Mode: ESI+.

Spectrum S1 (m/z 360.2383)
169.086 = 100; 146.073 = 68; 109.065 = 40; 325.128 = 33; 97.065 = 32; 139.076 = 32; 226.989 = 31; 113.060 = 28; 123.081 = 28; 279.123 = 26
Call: Fragment formulas: 169.086 C9H13O3+, 109.065 C7H9O+. Best ion formula, uncertain: C18H34NO6+. RT = 5.0 min

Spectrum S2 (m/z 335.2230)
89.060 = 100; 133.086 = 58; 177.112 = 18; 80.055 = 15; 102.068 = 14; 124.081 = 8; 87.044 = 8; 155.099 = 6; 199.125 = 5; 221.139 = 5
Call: Likely formula C20H30O4 ([M+H]+, ion C20H31O4+). RT = 4.5 min.
Chance of each structure for C20H30O4 [M+H]+: Prostaglandin J2, CCCCCC(O)C=CC1C(=O)C=CC1CC=CCCCC(=O)O: 0.28; other: 0.72

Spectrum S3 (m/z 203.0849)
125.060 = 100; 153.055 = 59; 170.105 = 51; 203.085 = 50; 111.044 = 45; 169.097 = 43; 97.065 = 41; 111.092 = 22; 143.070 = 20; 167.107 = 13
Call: Best ion formula, uncertain: C8H15N2O2S+. A better scan would help confirm this. RT = 3.7 min

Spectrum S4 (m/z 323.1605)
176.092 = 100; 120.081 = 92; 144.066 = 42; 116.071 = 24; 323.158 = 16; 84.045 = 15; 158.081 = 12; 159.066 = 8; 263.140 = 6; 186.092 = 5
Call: Fragment formulas: 176.092 C7H14NO4+, 144.066 C6H10NO3+, 120.081 C8H10N+, 116.071 C5H10NO2+. Likely COC(=O)CCC(NC(=O)C(N)Cc1ccccc1)C(=O)OC or a close isomer (C16H22N2O5, [M+H]+). Likely class: Carboxylic acids and derivatives. RT = 3.9 min.
Chance of each structure for C16H22N2O5 [M+H]+: COC(=O)CCC(NC(=O)C(N)Cc1ccccc1)C(=O)OC: 0.73; other: 0.27

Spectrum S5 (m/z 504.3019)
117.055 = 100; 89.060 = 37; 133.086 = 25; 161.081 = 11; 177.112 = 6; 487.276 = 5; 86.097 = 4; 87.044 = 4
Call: Peaks explained: 177.112 C8H17O4+, 161.081 C7H13O4+, 117.055 C5H9O3+, 89.060 C4H9O2+. Likely COC(=O)COCCOCCOCCOCCOCCOCCOCCOCCOCCO (C21H42O12, [M+NH4]+). RT = 4.6 min.
Chance of each structure for C21H42O12 [M+NH4]+: COC(=O)COCCOCCOCCOCCOCCOCCOCCOCCOCCO: 0.78; other: 0.22

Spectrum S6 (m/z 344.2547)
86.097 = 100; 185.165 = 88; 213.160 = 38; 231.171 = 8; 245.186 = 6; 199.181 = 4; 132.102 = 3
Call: Main product ions: 231.171 C11H23N2O3+, 213.160 C11H21N2O2+, 185.165 C10H21N2O+, 86.097 C5H12N+. Tentatively Val-Leu-Ile, CCC(C)C(NC(=O)C(CC(C)C)NC(=O)C(N)C(C)C)C(=O)O or a related isomer (C17H33N3O4, [M+H]+). Likely class: Polypeptides. RT = 4.2 min

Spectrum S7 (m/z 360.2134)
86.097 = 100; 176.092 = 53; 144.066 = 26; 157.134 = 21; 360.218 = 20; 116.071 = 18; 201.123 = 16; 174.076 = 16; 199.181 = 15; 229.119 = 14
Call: Peaks explained: 176.092 C7H14NO4+, 86.097 C5H12N+. Best ion formula, uncertain: C16H30N3O6+. RT = 3.8 min.
Chance of each structure for C16H29N3O6 [M+H]+: Ile-Asp-Ile, CCC(C)C(N)C(=O)NC(CC(=O)O)C(=O)NC(C(=O)O)C(C)CC: 0.06; Leu-Asp-Leu, CC(C)CC(N)C(=O)NC(CC(=O)O)C(=O)NC(CC(C)C)C(=O)O: 0.05; Ile-Asp-Leu, CCC(C)C(N)C(=O)NC(CC(=O)O)C(=O)NC(CC(C)C)C(=O)O: 0.05; Ile-Ile-Asp, CCC(C)C(N)C(=O)NC(C(=O)NC(CC(=O)O)C(=O)O)C(C)CC: 0.05; Leu-Asp-Ile, CCC(C)C(NC(=O)C(CC(=O)O)NC(=O)C(N)CC(C)C)C(=O)O: 0.04; other: 0.75

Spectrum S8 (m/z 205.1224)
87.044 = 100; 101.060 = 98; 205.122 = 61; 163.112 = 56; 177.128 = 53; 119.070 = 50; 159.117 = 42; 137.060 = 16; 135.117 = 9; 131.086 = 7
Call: Composition C13H17O2+; not identified further. A better scan would help confirm this. RT = 4.3 min

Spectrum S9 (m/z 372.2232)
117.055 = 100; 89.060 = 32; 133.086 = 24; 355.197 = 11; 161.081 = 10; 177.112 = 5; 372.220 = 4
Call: Peaks explained: 355.197 C15H31O9+, 177.112 C8H17O4+, 161.081 C7H13O4+, 117.055 C5H9O3+, 89.060 C4H9O2+. Likely COC(=O)COCCOCCOCCOCCOCCOCCO (C15H30O9, [M+NH4]+). RT = 3.8 min.
Chance of each structure for C15H30O9 [M+NH4]+: COC(=O)COCCOCCOCCOCCOCCOCCO: 0.73; O=C(O)CCOCCOCCOCCOCCOCCOCCO: 0.05; other: 0.22

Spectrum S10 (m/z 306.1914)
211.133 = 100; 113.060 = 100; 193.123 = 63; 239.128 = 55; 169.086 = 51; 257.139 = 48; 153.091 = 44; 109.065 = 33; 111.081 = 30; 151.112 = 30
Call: Peaks explained: 239.128 C13H19O4+, 211.133 C12H19O3+, 193.123 C12H17O2+, 113.060 C6H9O2+. Best ion formula, uncertain: C14H28NO6+. RT = 4.2 min

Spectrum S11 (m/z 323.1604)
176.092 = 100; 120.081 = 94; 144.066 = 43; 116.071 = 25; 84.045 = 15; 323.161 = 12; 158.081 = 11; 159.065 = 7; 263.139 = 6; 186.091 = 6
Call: Main product ions: 176.092 C7H14NO4+, 120.081 C8H10N+. Likely COC(=O)CCC(NC(=O)C(N)Cc1ccccc1)C(=O)OC or a close isomer (C16H22N2O5, [M+H]+). Likely class: Carboxylic acids and derivatives. RT = 4.0 min.
Chance of each structure for C16H22N2O5 [M+H]+: COC(=O)CCC(NC(=O)C(N)Cc1ccccc1)C(=O)OC: 0.73; other: 0.27

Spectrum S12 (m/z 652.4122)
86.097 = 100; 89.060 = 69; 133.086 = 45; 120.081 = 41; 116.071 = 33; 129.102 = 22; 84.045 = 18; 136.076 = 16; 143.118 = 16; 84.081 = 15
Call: Best ion formula, uncertain: C28H62NO15+. RT = 4.6 min

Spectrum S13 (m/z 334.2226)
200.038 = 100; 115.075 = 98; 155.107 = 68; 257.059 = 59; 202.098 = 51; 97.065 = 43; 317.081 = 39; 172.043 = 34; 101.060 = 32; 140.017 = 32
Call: Assigned ions: 155.107 C9H15O2+, 115.075 C6H11O2+, 97.065 C6H9O+. Best ion formula, uncertain: C16H32NO6+. RT = 4.3 min

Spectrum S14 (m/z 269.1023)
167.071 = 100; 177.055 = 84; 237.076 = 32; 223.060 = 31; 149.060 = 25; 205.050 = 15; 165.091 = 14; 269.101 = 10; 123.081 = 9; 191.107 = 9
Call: Likely formula C13H16O6 ([M+H]+, ion C13H17O6+). RT = 5.1 min

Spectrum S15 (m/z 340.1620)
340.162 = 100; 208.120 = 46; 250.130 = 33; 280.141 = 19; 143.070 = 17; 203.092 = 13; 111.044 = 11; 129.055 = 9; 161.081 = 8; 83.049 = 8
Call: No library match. No formula scored well. Losses from the precursor: C2H4O2 to 280.141, C5H8O4 to 208.120. Small ions: 143.070 C7H11O3+, 129.055 C6H9O3+, 111.044 C6H7O2+. RT = 3.8 min

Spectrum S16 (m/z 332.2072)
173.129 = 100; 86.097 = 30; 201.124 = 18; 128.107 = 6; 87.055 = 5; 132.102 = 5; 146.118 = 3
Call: Composition C16H30NO6+; not identified further. A better scan would help confirm this. Some main peaks are unassigned, so the spectrum may be mixed. RT = 3.8 min

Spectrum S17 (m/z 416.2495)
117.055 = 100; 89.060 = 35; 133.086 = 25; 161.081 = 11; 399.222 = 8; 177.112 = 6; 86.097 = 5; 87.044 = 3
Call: Assigned ions: 399.222 C17H35O10+, 177.112 C8H17O4+, 161.081 C7H13O4+, 117.055 C5H9O3+, 89.060 C4H9O2+. Tentatively COC(=O)COCCOCCOCCOCCOCCOCCOCCO or a related isomer (C17H34O10, [M+NH4]+). RT = 4.2 min.
Chance of each structure for C17H34O10 [M+NH4]+: COC(=O)COCCOCCOCCOCCOCCOCCOCCO: 0.38; other: 0.62

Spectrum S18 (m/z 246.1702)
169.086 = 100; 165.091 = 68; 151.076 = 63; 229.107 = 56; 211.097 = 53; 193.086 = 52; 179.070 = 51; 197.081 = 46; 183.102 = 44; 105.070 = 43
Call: Peaks explained: 169.086 C9H13O3+, 165.091 C10H13O2+. Likely formula C12H20O4 ([M+NH4]+, ion C12H24NO4+). RT = 4.2 min

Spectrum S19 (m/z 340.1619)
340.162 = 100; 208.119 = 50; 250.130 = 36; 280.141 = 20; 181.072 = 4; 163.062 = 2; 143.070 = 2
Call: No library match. No formula scored well. Losses from the precursor: C2H4O2 to 280.141, C5H8O4 to 208.119. RT = 4.0 min

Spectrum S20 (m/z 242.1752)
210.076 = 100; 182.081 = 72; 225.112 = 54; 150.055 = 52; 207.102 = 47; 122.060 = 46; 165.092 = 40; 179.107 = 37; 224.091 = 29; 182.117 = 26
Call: Peaks explained: 182.117 C10H16NO2+, 179.107 C11H15O2+, 165.092 C10H13O2+. Best ion formula, uncertain: C13H24NO3+. Some main peaks are unassigned, so the spectrum may be mixed. RT = 4.4 min

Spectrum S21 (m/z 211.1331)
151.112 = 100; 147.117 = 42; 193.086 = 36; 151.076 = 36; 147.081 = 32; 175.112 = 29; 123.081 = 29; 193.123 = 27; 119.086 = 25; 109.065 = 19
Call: Fragments: 151.112 C10H15O+, 151.076 C9H11O2+, 147.117 C11H15+, 147.081 C10H11O+. Likely formula C12H18O3 ([M+H]+, ion C12H19O3+). RT = 4.5 min.
Chance of each structure for C12H18O3 [M+H]+: Jasmonic acid, CCC=CCC1C(=O)CCC1CC(=O)O: 0.14; other: 0.86

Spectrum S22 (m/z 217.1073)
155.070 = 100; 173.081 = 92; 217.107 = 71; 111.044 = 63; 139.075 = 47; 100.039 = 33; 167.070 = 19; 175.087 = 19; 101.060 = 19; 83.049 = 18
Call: Peaks explained: 173.081 C8H13O4+, 155.070 C8H11O3+, 139.075 C8H11O2+, 111.044 C6H7O2+. Likely formula C10H16O5 ([M+H]+, ion C10H17O5+). RT = 4.6 min

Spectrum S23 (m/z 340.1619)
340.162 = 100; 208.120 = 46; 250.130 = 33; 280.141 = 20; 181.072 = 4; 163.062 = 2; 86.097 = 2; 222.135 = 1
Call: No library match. No formula scored well. Losses from the precursor: C2H4O2 to 280.141, C5H8O4 to 208.120. RT = 3.7 min

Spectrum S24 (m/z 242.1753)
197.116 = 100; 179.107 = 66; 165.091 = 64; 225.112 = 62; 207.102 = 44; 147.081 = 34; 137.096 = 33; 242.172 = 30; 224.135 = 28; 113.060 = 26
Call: Main product ions: 179.107 C11H15O2+, 165.091 C10H13O2+, 147.081 C10H11O+, 113.060 C6H9O2+. Likely formula C13H20O3 ([M+NH4]+, ion C13H24NO3+). RT = 4.8 min

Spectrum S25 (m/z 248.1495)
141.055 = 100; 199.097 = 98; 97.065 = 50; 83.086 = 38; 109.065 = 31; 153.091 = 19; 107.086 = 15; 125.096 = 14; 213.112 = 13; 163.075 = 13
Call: Peaks explained: 199.097 C10H15O4+, 97.065 C6H9O+, 83.086 C6H11+. Likely formula C11H18O5 ([M+NH4]+, ion C11H22NO5+). RT = 4.6 min

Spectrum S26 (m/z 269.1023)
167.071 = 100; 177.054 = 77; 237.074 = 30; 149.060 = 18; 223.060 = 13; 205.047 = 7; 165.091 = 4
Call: Fragment formulas: 177.054 C10H9O3+, 167.071 C9H11O3+, 149.060 C9H9O2+. Likely formula C13H16O6 ([M+H]+, ion C13H17O6+). RT = 4.7 min

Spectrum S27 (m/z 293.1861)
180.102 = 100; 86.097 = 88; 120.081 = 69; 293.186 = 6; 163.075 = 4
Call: Fragment formulas: 180.102 C10H14NO2+, 86.097 C5H12N+. Likely COC(=O)C(Cc1ccccc1)NC(=O)C(N)CC(C)C or a close isomer (C16H24N2O3, [M+H]+). Likely class: Carboxylic acids and derivatives. RT = 5.0 min.
Chance of each structure for C16H24N2O3 [M+H]+: COC(=O)C(Cc1ccccc1)NC(=O)C(N)CC(C)C: 0.70; other: 0.30

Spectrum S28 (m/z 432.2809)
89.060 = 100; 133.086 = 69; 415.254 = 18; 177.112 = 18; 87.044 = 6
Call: Likely Nonaethylene glycol, OCCOCCOCCOCCOCCOCCOCCOCCOCCO (C18H38O10, [M+NH4]+). RT = 3.7 min.
Chance of each structure for C18H38O10 [M+NH4]+: Nonaethylene glycol, OCCOCCOCCOCCOCCOCCOCCOCCOCCO: 0.88; other: 0.12

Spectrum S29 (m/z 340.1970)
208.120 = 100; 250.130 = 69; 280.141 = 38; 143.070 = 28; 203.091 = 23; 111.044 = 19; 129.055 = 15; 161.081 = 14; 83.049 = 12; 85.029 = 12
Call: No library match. No formula scored well. Small ions: 161.081 C7H13O4+, 129.055 C6H9O3+, 111.044 C6H7O2+. RT = 3.9 min

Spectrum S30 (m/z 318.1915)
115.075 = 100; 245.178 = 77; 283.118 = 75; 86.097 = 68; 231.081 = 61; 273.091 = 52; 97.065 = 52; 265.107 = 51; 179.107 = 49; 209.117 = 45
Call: Best ion formula, uncertain: C15H28NO6+. A better scan would help confirm this. RT = 3.7 min

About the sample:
Source: Pseudo-nitzschia cuspidata
Instrument: Q Exactive
Study design: Cultures of the diatom Pseudo-nitzschia cuspidata treated with jasmonic acid were analysed by LC-MS on a Q Exactive, alongside domoic acid and related standards, blanks and QC runs.
Method: Q Exactive
Treatment: jasmonic acid
Project: 220420 PcuspJA EnvMetabOrbi
Tags: Ocean
